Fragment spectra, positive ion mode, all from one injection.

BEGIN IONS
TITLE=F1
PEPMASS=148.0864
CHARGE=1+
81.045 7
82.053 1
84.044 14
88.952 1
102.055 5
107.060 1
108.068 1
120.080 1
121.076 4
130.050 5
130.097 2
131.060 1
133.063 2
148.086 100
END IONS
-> Likely formula C8H9N3 ([M+H]+, ion C8H10N3+). Retention 0.5 min.

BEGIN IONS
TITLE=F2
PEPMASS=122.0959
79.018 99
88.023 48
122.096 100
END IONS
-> Ion formula probably C8H12N+. Much of the strong signal is not assigned to this ion. Retention 4.6 min.

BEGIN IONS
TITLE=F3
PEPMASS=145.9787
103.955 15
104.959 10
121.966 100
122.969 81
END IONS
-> Reads as inorganic or metal-containing ion. Retention 7.1 min.

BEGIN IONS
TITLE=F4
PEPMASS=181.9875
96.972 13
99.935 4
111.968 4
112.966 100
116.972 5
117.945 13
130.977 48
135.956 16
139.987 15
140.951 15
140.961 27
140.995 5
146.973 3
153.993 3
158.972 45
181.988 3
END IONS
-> Reads as inorganic or metal-containing ion. Retention 9.8 min.

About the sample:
Source: Homo sapiens
MS platform: Q Exactive
Study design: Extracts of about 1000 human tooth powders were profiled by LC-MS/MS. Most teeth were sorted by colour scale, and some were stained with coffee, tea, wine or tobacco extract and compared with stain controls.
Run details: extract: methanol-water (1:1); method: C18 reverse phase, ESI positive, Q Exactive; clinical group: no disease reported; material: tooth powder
Study: phase2 1000 teeth
